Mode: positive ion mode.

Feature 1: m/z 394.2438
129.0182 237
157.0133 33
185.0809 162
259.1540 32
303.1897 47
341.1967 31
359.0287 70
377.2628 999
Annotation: Ion formula C18H36NO8+; adduct and structure open. A better scan would help confirm this. Some main peaks are unassigned, so the spectrum may be mixed. Retention 9.5 min.

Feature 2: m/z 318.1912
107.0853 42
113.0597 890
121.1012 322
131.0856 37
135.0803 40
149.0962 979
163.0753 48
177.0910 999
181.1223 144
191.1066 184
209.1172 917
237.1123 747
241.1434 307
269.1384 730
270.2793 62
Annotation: Ion C15H28NO6+, likely [M+NH4]+ of C15H24O6; structure open. Retention 9.5 min.

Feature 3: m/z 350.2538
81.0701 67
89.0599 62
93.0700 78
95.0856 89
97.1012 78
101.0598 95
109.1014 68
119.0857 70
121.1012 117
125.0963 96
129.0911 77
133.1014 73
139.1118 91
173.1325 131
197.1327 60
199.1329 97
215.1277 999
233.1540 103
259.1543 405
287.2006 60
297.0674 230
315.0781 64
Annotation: Ion formula C17H36NO6+; adduct and structure open. A better scan would help confirm this. Some main peaks are unassigned, so the spectrum may be mixed. Retention 9.6 min.

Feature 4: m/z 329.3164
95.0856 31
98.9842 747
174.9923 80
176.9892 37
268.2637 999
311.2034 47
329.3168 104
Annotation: [M+H]+ of C19H40N2O2; a weak lead is N,N-dimethyl-3-(tetradecanoylamino)propan-1-amine oxide, CCCCCCCCCCCCCC(=O)NCCC[N+](C)(C)[O-] or something close to it. Retention 9.6 min.
Ranked candidates for C19H40N2O2 [M+H]+: N,N-dimethyl-3-(tetradecanoylamino)propan-1-amine oxide, CCCCCCCCCCCCCC(=O)NCCC[N+](C)(C)[O-] (0.70) | something else (0.30)

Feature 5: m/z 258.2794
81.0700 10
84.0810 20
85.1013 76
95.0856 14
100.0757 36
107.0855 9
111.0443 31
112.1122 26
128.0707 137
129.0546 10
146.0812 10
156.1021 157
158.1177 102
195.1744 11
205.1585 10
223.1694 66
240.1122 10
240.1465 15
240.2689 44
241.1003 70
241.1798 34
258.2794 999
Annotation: Precursor loses H2O to 240.2689. Tentative composition C16H36NO+. A better scan would help confirm this. Retention 9.6 min.

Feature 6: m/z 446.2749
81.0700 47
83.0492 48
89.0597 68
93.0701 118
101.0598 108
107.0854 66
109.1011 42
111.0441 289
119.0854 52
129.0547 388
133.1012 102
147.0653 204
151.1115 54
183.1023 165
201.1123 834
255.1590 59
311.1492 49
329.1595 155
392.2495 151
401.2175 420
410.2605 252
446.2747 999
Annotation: Precursor loses C2H7N to 401.2175. Tentative composition C22H40NO8+. Retention 9.6 min.

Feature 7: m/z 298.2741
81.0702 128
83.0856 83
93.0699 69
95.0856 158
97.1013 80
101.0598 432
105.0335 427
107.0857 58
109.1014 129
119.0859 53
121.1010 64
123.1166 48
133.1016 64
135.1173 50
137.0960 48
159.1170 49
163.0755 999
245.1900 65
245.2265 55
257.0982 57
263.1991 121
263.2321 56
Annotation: Fragments: 109.1014 C8H13+, 101.0598 C5H9O2+, 95.0856 C7H11+. Ion formula C18H36NO2+; adduct and structure open. Retention 9.6 min.

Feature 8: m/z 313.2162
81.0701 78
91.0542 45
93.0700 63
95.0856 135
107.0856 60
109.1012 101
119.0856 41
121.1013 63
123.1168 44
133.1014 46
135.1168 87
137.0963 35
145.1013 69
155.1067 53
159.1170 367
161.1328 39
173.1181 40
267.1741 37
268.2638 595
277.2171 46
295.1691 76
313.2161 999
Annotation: Ion formula C21H29O2+; adduct and structure open. Retention 9.6 min.

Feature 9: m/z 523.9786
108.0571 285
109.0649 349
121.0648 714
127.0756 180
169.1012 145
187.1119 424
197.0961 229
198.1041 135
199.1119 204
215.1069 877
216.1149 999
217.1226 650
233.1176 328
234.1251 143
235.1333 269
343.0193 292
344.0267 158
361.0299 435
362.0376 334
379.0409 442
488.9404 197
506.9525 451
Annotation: Precursor loses NH3 to 506.9525. Small ions: 127.0756 C7H11O2+, 121.0648 C8H9O+, 109.0649 C7H9O+. Candidate ion formulas, none certain: C16H19BrN3O8S2+ 0.26. Retention 9.6 min.

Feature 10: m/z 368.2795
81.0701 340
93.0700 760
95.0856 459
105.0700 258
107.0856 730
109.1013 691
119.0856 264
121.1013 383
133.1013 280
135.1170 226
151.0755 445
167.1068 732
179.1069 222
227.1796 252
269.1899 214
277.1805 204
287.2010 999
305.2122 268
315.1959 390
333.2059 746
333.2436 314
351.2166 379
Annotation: Precursor loses H2O + NH3 to 333.2436. Peaks explained: 287.2010 C19H27O2+, 93.0700 C7H9+. Ion C21H38NO4+, likely [M+NH4]+ of C21H34O4; structure open. Retention 9.6 min.

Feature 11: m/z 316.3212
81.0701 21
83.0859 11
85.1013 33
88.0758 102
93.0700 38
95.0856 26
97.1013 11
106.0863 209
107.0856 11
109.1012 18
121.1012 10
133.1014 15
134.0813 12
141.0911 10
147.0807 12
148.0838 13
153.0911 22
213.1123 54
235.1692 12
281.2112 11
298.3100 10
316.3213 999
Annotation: Tentative composition C19H42NO2+. A better scan would help confirm this. Retention 9.6 min.
Ranked candidates: 2-[2-hydroxyethyl(pentadecyl)amino]ethanol, CCCCCCCCCCCCCCCN(CCO)CCO as [M+H]+ (0.09) | FA 19:0, CCCCCCCCCCCCCCCCCCC(=O)O as [M+NH4]+ (0.07) | something else (0.84)

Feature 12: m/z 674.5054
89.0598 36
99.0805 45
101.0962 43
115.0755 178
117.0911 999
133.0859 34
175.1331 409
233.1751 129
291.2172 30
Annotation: Likely PPG (11), CC(O)COC(C)COC(C)COC(C)COC(C)COC(C)COC(C)COC(C)COC(C)COC(C)COC(C)CO (C33H68O12, [M+NH4]+). Class: Organooxygen compounds. Retention 9.7 min.
Ranked candidates for C33H68O12 [M+NH4]+: PPG (11), CC(O)COC(C)COC(C)COC(C)COC(C)COC(C)COC(C)COC(C)COC(C)COC(C)COC(C)CO (0.71) | something else (0.29)

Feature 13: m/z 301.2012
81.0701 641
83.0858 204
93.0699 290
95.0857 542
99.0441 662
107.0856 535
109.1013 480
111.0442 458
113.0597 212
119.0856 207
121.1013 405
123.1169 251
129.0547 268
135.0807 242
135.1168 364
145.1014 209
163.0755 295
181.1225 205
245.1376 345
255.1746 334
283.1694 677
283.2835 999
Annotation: Precursor loses C4H8 to 245.1376. Assigned ions: 111.0442 C6H7O2+, 109.1013 C8H13+, 107.0856 C8H11+, 99.0441 C5H7O2+, 95.0857 C7H11+, 81.0701 C6H9+. Tentative composition C16H29O5+. Retention 9.7 min.

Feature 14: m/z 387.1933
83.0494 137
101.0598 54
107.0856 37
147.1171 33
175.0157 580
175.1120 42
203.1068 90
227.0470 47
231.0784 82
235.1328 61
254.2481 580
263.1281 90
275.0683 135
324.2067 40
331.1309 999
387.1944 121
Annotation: Precursor loses C4H8 to 331.1309. Ion C21H27N2O5+, likely [M+H]+ of C21H26N2O5; structure open. Retention 9.7 min.

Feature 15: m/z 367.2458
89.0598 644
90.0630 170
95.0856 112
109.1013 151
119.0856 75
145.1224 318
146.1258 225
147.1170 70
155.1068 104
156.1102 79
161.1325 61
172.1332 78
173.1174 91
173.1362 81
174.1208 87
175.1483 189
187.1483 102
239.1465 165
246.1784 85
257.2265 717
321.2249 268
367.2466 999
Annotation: Ion formula C19H36NaO5+; adduct and structure open. Another ion of the same compound would help confirm this. Retention 9.7 min.

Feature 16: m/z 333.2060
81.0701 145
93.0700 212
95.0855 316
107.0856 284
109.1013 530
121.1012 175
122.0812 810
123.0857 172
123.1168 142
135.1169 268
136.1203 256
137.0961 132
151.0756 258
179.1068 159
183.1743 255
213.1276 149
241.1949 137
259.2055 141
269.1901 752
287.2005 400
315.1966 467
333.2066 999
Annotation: Precursor loses H2O to 315.1966, CH2O2 to 287.2005, CH2O2 + H2O to 269.1901, C2H2O3 to 259.2055. Assigned ions: 315.1966 C20H27O3+, 269.1901 C19H25O+, 109.1013 C8H13+. Ion C20H29O4+, likely [M+H]+ of C20H28O4; structure open. Retention 9.7 min.
Ranked candidates for C20H28O4 [M+H]+: CC(C)(O)c1ccc2c(c1)C(O)CC1C(C)(C(=O)O)CCCC21C (0.06) | pinusolidic acid, C=C1CCC2C(C)(C(=O)O)CCCC2(C)C1CCC1=CCOC1=O (0.04) | something else (0.90)

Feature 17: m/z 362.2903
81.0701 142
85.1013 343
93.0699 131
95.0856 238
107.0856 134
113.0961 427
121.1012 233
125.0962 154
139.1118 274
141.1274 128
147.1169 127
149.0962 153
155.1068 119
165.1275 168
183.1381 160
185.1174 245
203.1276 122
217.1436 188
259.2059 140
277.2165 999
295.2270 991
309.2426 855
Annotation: Fragments: 309.2426 C19H33O3+, 295.2270 C18H31O3+, 277.2165 C18H29O2+. A weak lead: FA 18:1;O3 methyl ester, C19H36O5, [M+NH4]+. Retention 9.7 min.

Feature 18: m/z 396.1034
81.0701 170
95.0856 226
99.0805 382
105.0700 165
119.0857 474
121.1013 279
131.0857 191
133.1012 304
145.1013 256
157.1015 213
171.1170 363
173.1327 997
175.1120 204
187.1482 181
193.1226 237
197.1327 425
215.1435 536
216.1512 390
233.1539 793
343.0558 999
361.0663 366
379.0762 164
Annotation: Precursor loses NH3 to 379.0762, H2O + NH3 to 361.0663. Small ions: 173.1327 C13H17+, 119.0857 C9H11+, 99.0805 C6H11O+. Candidate ion formulas, none certain: C19H23ClNO4S+ 0.19. Retention 9.8 min.

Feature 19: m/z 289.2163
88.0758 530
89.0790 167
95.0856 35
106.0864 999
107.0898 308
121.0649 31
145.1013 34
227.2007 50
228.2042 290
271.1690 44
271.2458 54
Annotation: Tentative composition C19H29O2+. Some main peaks are unassigned, so the spectrum may be mixed. Retention 9.8 min.

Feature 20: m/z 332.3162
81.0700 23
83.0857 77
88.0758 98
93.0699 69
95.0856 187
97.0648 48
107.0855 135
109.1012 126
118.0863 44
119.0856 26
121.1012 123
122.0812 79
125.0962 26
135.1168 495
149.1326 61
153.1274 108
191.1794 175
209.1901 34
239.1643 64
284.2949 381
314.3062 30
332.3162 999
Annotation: Tentative composition C19H42NO3+. A better scan would help confirm this. Retention 9.8 min.

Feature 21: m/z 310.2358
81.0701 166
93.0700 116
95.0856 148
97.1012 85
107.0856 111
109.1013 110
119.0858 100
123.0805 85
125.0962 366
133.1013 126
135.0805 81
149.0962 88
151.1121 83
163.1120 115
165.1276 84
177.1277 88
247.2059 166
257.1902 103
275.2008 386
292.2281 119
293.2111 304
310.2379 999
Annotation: Small ions: 95.0856 C7H11+, 93.0700 C7H9+, 81.0701 C6H9+. Retention 9.8 min.

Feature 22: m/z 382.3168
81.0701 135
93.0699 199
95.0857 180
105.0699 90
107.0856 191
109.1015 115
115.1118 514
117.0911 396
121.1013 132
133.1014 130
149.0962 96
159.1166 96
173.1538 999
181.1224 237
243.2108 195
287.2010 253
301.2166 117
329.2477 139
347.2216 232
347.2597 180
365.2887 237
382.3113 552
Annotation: Small ions: 173.1538 C10H21O2+, 117.0911 C6H13O2+, 115.1118 C7H15O+. Retention 9.8 min.

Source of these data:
Source given for the study: environmental samples
Instrument: Q Exactive
Study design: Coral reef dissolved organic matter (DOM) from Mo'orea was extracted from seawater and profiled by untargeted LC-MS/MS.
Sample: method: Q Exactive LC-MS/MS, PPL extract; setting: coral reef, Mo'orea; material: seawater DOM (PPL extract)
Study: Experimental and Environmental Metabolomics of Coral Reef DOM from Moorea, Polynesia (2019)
